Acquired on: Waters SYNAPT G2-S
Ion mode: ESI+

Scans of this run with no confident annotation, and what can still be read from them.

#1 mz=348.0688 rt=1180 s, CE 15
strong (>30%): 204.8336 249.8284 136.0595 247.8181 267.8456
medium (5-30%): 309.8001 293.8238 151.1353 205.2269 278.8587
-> Ion formula probably C10H15N5O7P+. The call may need more than this one scan. Some main peaks are unassigned, so the spectrum may be mixed. The spectrum may be mixed.

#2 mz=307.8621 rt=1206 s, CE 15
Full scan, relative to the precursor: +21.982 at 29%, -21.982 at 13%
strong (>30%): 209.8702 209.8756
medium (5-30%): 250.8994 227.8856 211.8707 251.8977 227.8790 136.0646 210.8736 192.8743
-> Reads as inorganic or metal-containing ion. A better scan would help confirm this.

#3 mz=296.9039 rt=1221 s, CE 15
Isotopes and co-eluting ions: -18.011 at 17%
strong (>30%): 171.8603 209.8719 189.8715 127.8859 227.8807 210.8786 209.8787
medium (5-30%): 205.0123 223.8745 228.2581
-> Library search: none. Formula: undetermined.

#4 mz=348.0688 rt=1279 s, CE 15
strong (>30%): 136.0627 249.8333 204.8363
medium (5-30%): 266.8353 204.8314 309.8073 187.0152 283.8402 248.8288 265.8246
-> Ion formula probably C10H15N5O7P+. Some main peaks are unassigned, so the spectrum may be mixed. The spectrum may be mixed.

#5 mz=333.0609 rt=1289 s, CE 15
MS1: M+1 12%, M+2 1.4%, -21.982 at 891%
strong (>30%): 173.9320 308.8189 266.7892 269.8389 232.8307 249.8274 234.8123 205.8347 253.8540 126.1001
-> Ion formula probably C12H14N4NaO4S+. Another ion of the same compound would help confirm this. Some main peaks are unassigned, so the spectrum may be mixed.

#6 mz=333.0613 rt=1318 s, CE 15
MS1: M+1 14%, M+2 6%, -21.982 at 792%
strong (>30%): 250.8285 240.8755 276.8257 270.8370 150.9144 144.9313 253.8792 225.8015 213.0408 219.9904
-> Ion formula probably C12H14N4NaO4S+. Another ion of the same compound would help confirm this. Some main peaks are unassigned, so the spectrum may be mixed.

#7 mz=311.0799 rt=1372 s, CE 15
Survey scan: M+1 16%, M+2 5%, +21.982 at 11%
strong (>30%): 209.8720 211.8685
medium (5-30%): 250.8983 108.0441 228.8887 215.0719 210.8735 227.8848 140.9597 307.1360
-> Ion formula probably C12H15N4O4S+. The call may need more than this one scan. Some main peaks are unassigned, so the spectrum may be mixed.

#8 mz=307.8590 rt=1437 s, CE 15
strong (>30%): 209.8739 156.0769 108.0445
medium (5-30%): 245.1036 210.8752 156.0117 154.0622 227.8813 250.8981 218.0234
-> Reads as inorganic or metal-containing ion. A better scan would help confirm this. The spectrum may be mixed.

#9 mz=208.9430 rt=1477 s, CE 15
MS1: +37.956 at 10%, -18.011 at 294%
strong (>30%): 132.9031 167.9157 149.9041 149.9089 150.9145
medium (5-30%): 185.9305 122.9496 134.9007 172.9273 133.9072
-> Reads as inorganic or metal-containing ion. A better scan would help confirm this.

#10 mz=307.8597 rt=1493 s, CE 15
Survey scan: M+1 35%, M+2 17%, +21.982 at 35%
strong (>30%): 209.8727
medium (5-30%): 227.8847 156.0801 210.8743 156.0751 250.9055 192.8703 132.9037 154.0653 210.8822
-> Reads as inorganic or metal-containing ion. A better scan would help confirm this.
